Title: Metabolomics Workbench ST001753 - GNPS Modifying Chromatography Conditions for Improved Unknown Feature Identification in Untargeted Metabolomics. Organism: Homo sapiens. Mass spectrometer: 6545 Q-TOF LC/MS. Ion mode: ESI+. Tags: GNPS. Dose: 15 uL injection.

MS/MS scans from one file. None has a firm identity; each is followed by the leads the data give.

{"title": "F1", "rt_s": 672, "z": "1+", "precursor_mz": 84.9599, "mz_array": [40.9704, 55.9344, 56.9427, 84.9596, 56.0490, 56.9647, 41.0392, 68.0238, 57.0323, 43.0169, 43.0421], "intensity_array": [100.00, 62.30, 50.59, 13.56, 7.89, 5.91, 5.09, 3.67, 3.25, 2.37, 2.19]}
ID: Reads as inorganic or metal-containing ion. (p = 0.80)

{"title": "F2", "rt_s": 676, "z": "1+", "precursor_mz": 211.0836, "mz_array": [109.0627, 138.0658, 137.0573, 180.0632, 211.0850, 55.0416, 69.9918, 108.0553, 70.0659, 181.0732, 110.0722, 123.0419, 82.0522, 97.0632, 95.0503, 83.0232, 111.0192, 83.0607], "intensity_array": [100.00, 99.80, 52.83, 50.59, 27.78, 25.51, 23.22, 18.57, 17.87, 14.42, 14.05, 12.76, 12.71, 11.07, 10.64, 9.62, 9.30, 8.76], "ion": ["C5H7N3+•", "C6H8N3O+ (C2H3NO2 lost)", "C6H7N3O+•", "C7H8N4O2+•", "", "", "C2NO2+", "C5H6N3+", "C4H8N+", "", "", "C5H5N3O+•", "", "", "", "C3H3N2O+", "C4H3N2O2+", "C4H7N2+"]}
ID: Tentative composition C8H11N4O3+. This spectrum alone may not be enough to confirm it. (p = 0.83).
Candidates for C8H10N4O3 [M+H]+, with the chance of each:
COn1c(=O)c2c(ncn2C)n(C)c1=O (in silico) (0.12)
1-methoxy-3,8-dimethyl-7H-purine-2,6-dione, COn1c(=O)c2[nH]c(C)nc2n(C)c1=O (0.03)
6-methoxy-1,4-dimethylpyrazolo[4,5-d]pyrimidine-5,7-dione, COn1c(=O)c2c(cnn2C)n(C)c1=O (0.03)
something else (0.82)

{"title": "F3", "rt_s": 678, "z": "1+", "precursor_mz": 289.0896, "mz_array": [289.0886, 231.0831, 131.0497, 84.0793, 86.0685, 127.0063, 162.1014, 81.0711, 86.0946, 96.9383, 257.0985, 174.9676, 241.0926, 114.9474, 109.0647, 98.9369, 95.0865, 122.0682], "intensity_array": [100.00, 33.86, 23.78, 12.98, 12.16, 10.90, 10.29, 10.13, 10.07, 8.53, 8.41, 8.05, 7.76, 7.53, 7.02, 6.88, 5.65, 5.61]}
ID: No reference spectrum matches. No confident formula. Low-mass fragments fit 109.0647 C7H9O+.

{"title": "F4", "rt_s": 687, "z": "1+", "precursor_mz": 369.3521, "mz_array": [369.3517, 161.1326, 135.1164, 81.0708, 147.1159, 95.0864, 109.1017, 133.1013, 83.0847, 149.1323, 189.1663, 243.2118, 107.0849, 259.2411, 217.1935, 123.1169, 71.0865, 93.0683], "intensity_array": [100.00, 66.50, 63.33, 53.66, 53.56, 50.49, 43.24, 34.47, 32.06, 28.71, 26.98, 26.37, 25.93, 25.42, 24.34, 24.24, 20.80, 20.09], "ion": ["C27H45+ precursor", "C12H17+", "C10H15+", "", "C11H15+", "C7H11+", "C8H13+", "C10H13+", "C6H11+", "C11H17+", "", "", "C8H11+", "C19H31+", "", "C9H15+", "", ""]}
ID: Tentatively 5-beta-cholestan-3-beta,6-beta-diol, CC(C)CCCC(C)C1CCC2C3CC(O)C4CC(O)CCC4(C)C3CCC12C or a related isomer (C27H48O2, [M+H-2H2O]+). Class: Steroids and steroid derivatives. (p = 0.66).
Candidates, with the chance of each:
Cholesterol, CC(C)CCCC(C)C1CCC2C3CC=C4CC(O)CCC4(C)C3CCC12C as [M+H-H2O]+ (0.30)
5-beta-cholestan-3-beta,6-beta-diol, CC(C)CCCC(C)C1CCC2C3CC(O)C4CC(O)CCC4(C)C3CCC12C as [M+H-2H2O]+ (0.05)
something else (0.65)

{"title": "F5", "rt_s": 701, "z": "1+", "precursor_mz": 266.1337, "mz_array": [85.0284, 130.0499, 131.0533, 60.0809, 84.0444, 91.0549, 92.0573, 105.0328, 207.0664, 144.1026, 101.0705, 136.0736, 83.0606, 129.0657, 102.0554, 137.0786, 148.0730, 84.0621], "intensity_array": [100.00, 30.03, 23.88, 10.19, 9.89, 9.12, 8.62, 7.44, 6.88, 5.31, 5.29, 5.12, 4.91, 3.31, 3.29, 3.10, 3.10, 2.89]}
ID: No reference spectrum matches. No confident formula. Low-mass fragments fit 130.0499 C5H8NO3+, 101.0705 C4H9N2O+, 85.0284 C4H5O2+, 84.0444 C4H6NO+, 60.0809 C3H10N+.

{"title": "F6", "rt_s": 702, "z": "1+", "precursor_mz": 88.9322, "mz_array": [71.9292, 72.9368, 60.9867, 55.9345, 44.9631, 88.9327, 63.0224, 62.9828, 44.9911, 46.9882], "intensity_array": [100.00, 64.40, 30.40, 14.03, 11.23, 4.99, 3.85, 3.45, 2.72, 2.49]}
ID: Reads as inorganic or metal-containing ion. (p = 0.80)

{"title": "F7", "rt_s": 703, "z": "1+", "precursor_mz": 322.1879, "mz_array": [120.0812, 175.1192, 322.1887, 70.0647, 190.0971, 158.0911, 116.0696, 165.1035, 113.0921, 115.0865, 108.0285, 157.1106, 263.1368, 131.1301, 149.1078, 84.0830, 137.0954, 130.0986], "intensity_array": [100.00, 91.60, 73.63, 66.89, 54.69, 49.83, 45.26, 32.69, 23.99, 23.90, 20.57, 20.18, 18.12, 17.92, 17.05, 16.53, 15.00, 14.62], "ion": ["C8H10N+", "C6H15N4O2+", "C15H24N5O3+ precursor", "C4H8N+", "C10H12N3O+", "", "C5H10NO2+", "", "", "C5H11N2O+", "", "", "C12H17N5O2+•", "", "C9H13N2+", "", "C9H13O+", ""]}
ID: [M+H]+ of C15H23N5O3; probably N=C(N)NCCCC(NC(=O)C(N)Cc1ccccc1)C(=O)O or a near isomer. (p = 0.76).
Candidates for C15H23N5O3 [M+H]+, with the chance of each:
N=C(N)NCCCC(NC(=O)C(N)Cc1ccccc1)C(=O)O (0.24)
something else (0.76)

{"title": "F8", "rt_s": 705, "z": "1+", "precursor_mz": 86.0968, "mz_array": [44.0503, 41.0393, 56.0494, 43.0543, 40.9699, 44.9916, 86.0948, 67.0555, 57.0577, 57.9420, 44.0142, 42.0343, 45.0341, 70.9390, 44.9797], "intensity_array": [100.00, 80.47, 54.49, 47.36, 23.74, 22.89, 18.73, 16.86, 16.71, 14.67, 12.78, 10.17, 9.63, 8.28, 4.77], "ion": ["C2H6N+ (C3H6 lost)", "C3H5+ (C2H7N lost)", "C3H6N+ (C2H6 lost)", "C3H7+ (C2H5N lost)", "", "", "", "", "", "", "", "C2H4N+ (C3H8 lost)", "", "", ""]}
ID: Ion C5H12N+, likely [M+H]+ of C5H11N; structure open. A better scan would help confirm this. (p = 0.92)

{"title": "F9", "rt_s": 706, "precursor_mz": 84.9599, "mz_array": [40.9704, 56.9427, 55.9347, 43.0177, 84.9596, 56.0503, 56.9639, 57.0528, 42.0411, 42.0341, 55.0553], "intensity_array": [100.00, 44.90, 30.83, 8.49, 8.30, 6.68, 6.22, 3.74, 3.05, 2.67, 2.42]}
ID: Reads as inorganic or metal-containing ion. (p = 0.80)

{"title": "F10", "rt_s": 712, "z": "1+", "precursor_mz": 440.2287, "mz_array": [58.0654, 422.2175, 440.2270, 201.1272, 107.0488, 423.2176, 246.1851, 264.1960], "intensity_array": [100.00, 37.99, 29.86, 6.94, 5.06, 3.92, 3.83, 2.25], "ion": ["C3H8N+", "C22H32NO7+ (H2O lost)", "C22H34NO8+ precursor", "C14H17O+", "C7H7O+", "", "", ""]}
ID: Tentatively CN(C)CC(c1ccc(OC2OC(C(=O)O)C(O)C(O)C2O)cc1)C1(O)CCCCC1 or a related isomer (C22H33NO8, [M+H]+). Class: Organooxygen compounds. (p = 0.68).
Candidates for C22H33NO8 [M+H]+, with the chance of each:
CN(C)CC(c1ccc(OC2OC(C(=O)O)C(O)C(O)C2O)cc1)C1(O)CCCCC1 (0.68)
something else (0.32)

{"title": "F11", "rt_s": 720, "z": "1+", "precursor_mz": 742.2893, "mz_array": [742.2853, 637.2466, 490.1927, 508.2027, 343.1261, 619.2355, 382.1645, 480.2058, 472.1805, 724.2792, 120.0802, 602.2165, 278.1198, 365.1504, 277.1170, 325.1150, 221.1231, 231.1134], "intensity_array": [100.00, 57.03, 31.52, 22.29, 18.57, 18.14, 16.55, 14.90, 14.69, 13.90, 13.40, 11.80, 8.86, 8.37, 7.84, 7.69, 7.49, 6.99], "ion": ["C30H44N7O15+ precursor", "", "C22H28N5O8+", "", "", "C27H35N6O11+", "C22H24NO5+", "", "C21H30NO11+", "C30H42N7O14+ (H2O lost)", "C8H10N+", "C23H34N6O13+•", "C7H16N7O5+", "", "C14H17N2O4+", "C15H19NO7+•", "", "C13H15N2O2+"]}
ID: Tentative composition C30H44N7O15+. (p = 0.58)

{"title": "F12", "rt_s": 733, "z": "1+", "precursor_mz": 261.1248, "mz_array": [158.0601, 116.0700, 175.0863, 261.1239, 215.1180, 58.0651, 130.0646, 160.0761, 70.0651, 84.0811, 132.0803, 82.0650, 98.0592, 128.0691, 146.0612, 132.0424, 176.0735, 204.0666], "intensity_array": [100.00, 58.20, 50.39, 42.70, 25.34, 21.86, 21.33, 16.64, 15.61, 12.36, 8.86, 8.06, 8.04, 7.79, 6.68, 6.61, 5.08, 4.89], "ion": ["C10H8NO+", "C5H10NO2+", "C10H11N2O+ (C4H6O2 lost)", "C14H17N2O3+ precursor", "C13H15N2O+ (CH2O2 lost)", "C3H8N+", "C9H8N+", "C10H10NO+", "C4H8N+", "C5H10N+", "C9H10N+", "C5H8N+", "C5H8NO+", "", "", "", "", ""]}
ID: Ion C14H17N2O3+, likely [M+H]+ of C14H16N2O3; structure open. (p = 0.89).
Candidates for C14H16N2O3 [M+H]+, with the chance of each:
CC1(C)NC(C(=O)O)CC12C(O)=Nc1ccccc12 (in silico) (0.13)
CCC1NC(C(=O)O)CC12C(=O)Nc1ccccc12 (in silico) (0.05)
something else (0.82)

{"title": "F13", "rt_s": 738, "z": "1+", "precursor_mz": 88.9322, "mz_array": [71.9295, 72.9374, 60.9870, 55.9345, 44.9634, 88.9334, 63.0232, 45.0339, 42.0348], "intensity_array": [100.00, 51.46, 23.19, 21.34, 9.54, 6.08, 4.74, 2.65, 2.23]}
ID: Reads as inorganic or metal-containing ion. (p = 0.80)

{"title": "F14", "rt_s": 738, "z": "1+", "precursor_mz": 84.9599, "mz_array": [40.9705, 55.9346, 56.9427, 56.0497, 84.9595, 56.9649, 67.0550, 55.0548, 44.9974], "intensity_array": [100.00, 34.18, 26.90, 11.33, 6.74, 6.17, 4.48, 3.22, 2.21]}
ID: Reads as inorganic or metal-containing ion. (p = 0.80)

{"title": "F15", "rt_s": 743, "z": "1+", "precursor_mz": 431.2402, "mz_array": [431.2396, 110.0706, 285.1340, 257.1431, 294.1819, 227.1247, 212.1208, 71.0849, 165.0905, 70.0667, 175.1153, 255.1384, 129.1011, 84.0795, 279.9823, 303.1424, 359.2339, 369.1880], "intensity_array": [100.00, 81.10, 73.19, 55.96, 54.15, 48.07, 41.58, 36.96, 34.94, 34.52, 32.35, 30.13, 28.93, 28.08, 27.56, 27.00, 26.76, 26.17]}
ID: Composition C21H31N6O4+; not identified further. A better scan would help confirm this.

{"title": "F16", "rt_s": 744, "z": "1+", "precursor_mz": 86.0968, "mz_array": [44.0502, 41.0389, 57.0581, 56.0497, 43.0541, 40.9703, 86.0960, 42.0341, 57.9433, 44.0138, 69.0689, 56.9409, 44.9903], "intensity_array": [100.00, 62.50, 46.83, 33.59, 23.97, 22.17, 18.13, 16.96, 13.20, 12.41, 6.65, 4.90, 2.25], "ion": ["C2H6N+ (C3H6 lost)", "C3H5+ (C2H7N lost)", "", "C3H6N+ (C2H6 lost)", "C3H7+ (C2H5N lost)", "", "C5H12N+ precursor", "C2H4N+ (C3H8 lost)", "", "", "C5H9+ (NH3 lost)", "", ""]}
ID: Ion C5H12N+, likely [M+H]+ of C5H11N; structure open. (p = 0.85).
Candidates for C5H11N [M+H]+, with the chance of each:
1-propylaziridine, CCCN1CC1 (0.05)
3-methylbutan-1-imine, CC(C)CC=N (0.05)
pentan-2-imine, CCCC(C)=N (0.04)
something else (0.86)

{"title": "F17", "rt_s": 745, "z": "1+", "precursor_mz": 440.2287, "mz_array": [58.0654, 422.2177, 440.2280, 201.1274, 246.1869, 423.2202, 264.1955, 107.0498], "intensity_array": [100.00, 32.47, 29.69, 8.31, 5.66, 4.59, 2.49, 2.13], "ion": ["C3H8N+", "C22H32NO7+ (H2O lost)", "C22H34NO8+ precursor", "C14H17O+", "", "", "", ""]}
ID: Tentatively CN(C)CC(c1ccc(OC2OC(C(=O)O)C(O)C(O)C2O)cc1)C1(O)CCCCC1 or a related isomer (C22H33NO8, [M+H]+). Class: Organooxygen compounds. (p = 0.68).
Candidates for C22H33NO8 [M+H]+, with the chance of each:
CN(C)CC(c1ccc(OC2OC(C(=O)O)C(O)C(O)C2O)cc1)C1(O)CCCCC1 (0.68)
something else (0.32)

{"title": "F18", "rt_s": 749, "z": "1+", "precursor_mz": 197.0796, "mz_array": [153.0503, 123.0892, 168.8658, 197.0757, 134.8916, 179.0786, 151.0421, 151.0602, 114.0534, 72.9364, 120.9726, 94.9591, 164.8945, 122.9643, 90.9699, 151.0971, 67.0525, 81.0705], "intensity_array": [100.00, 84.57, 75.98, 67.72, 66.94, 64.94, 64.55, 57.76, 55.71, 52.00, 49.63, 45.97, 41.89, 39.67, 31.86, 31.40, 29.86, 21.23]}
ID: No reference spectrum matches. No confident formula.

{"title": "F19", "rt_s": 761, "z": "1+", "precursor_mz": 369.3521, "mz_array": [147.1166, 369.3512, 161.1323, 81.0704, 135.1164, 109.1014, 121.1025, 95.0849, 83.0853, 57.0698, 149.1323, 123.1158, 175.1483, 217.1943, 259.2414, 151.1484, 215.1784, 55.0549], "intensity_array": [100.00, 97.85, 81.88, 74.41, 68.12, 44.31, 40.04, 38.18, 37.96, 37.08, 30.42, 29.57, 25.49, 25.02, 23.94, 23.39, 23.14, 20.68], "ion": ["C11H15+", "C27H45+ precursor", "C12H17+", "C6H9+", "C10H15+", "C8H13+", "", "C7H11+", "C6H11+", "C4H9+", "C11H17+", "C9H15+", "C13H19+", "C16H25+", "C19H31+", "C11H19+", "C16H23+", "C4H7+"]}
ID: Tentatively 5-beta-cholestan-3-beta,6-beta-diol, CC(C)CCCC(C)C1CCC2C3CC(O)C4CC(O)CCC4(C)C3CCC12C or a related isomer (C27H48O2, [M+H-2H2O]+). (p = 0.66)

{"title": "F20", "rt_s": 769, "z": "1+", "precursor_mz": 434.2182, "mz_array": [434.2172, 258.1849, 259.1893, 70.0662], "intensity_array": [100.00, 39.21, 2.83, 0.83], "ion": ["C23H32NO7+ precursor", "C17H24NO+", "", ""]}
ID: Tentatively dextrorphan O-glucuronide, CN1CCC23CCCCC2C1Cc1ccc(OC2OC(C(=O)O)C(O)C(O)C2O)cc13 or a related isomer (C23H31NO7, [M+H]+). A better scan would help confirm this. (p = 0.62).
Candidates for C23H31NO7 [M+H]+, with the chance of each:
dextrorphan O-glucuronide, CN1CCC23CCCCC2C1Cc1ccc(OC2OC(C(=O)O)C(O)C(O)C2O)cc13 (0.62)
something else (0.38)

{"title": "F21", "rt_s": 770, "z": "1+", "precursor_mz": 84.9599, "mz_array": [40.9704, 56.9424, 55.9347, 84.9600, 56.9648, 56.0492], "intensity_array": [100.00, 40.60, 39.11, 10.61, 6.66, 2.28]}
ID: Reads as inorganic or metal-containing ion. (p = 0.80)

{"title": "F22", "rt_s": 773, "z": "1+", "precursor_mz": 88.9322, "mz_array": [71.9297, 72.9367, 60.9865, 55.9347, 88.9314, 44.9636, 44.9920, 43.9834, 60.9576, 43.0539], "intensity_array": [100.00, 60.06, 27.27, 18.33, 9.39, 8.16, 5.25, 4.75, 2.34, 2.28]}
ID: Reads as inorganic or metal-containing ion. (p = 0.80)

{"title": "F23", "rt_s": 786, "z": "1+", "precursor_mz": 86.0968, "mz_array": [44.0500, 41.0386, 43.0540, 44.9920, 57.0572, 42.0349, 56.0504, 86.0959, 44.0135, 57.9419, 56.9349, 43.9550, 50.0141], "intensity_array": [100.00, 41.31, 34.35, 29.88, 26.37, 25.24, 22.78, 18.03, 15.22, 12.76, 8.06, 5.15, 3.68], "ion": ["C2H6N+ (C3H6 lost)", "C3H5+ (C2H7N lost)", "C3H7+ (C2H5N lost)", "", "", "", "", "C5H12N+ precursor", "", "", "", "", ""]}
ID: Tentative composition C5H12N+. This spectrum alone may not be enough to confirm it. (p = 0.75)

{"title": "F24", "rt_s": 796, "z": "1+", "precursor_mz": 225.0990, "mz_array": [225.0971, 210.0747, 168.0755, 153.0527, 120.0797, 95.0849, 138.0308, 83.0600, 151.0762, 72.0797, 97.0624, 152.0444, 71.0489, 189.0239, 179.0810, 71.0600, 129.0621, 164.1059], "intensity_array": [100.00, 91.75, 82.28, 37.55, 24.19, 18.10, 15.62, 14.97, 14.45, 13.40, 13.10, 12.78, 12.65, 12.61, 12.59, 11.61, 11.27, 9.66], "ion": ["C9H13N4O3+ precursor", "C8H10N4O3+•", "", "C6H7N3O2+•", "C8H10N+", "C7H11+", "C7H6O3+•", "C4H7N2+", "", "", "", "C6H6N3O2+ (C3H7NO lost)", "C4H7O+", "", "", "C3H7N2+", "", "C8H12N4+•"]}
ID: Ion C9H13N4O3+, likely [M+H]+ of C9H12N4O3; structure open. A better scan would help confirm this. (p = 0.82).
Candidates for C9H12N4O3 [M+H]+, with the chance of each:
Theacrine, Cn1c(=O)c2c(n(C)c1=O)n(C)c(=O)n2C (0.38)
8-methoxy-1,3,7-trimethylpurine-2,6-dione, COc1nc2c(c(=O)n(C)c(=O)n2C)n1C (0.03)
something else (0.59)

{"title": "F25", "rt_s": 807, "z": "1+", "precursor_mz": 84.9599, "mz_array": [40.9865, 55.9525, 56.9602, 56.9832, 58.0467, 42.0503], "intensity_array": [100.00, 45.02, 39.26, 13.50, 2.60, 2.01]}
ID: Reads as inorganic or metal-containing ion. (p = 0.80)
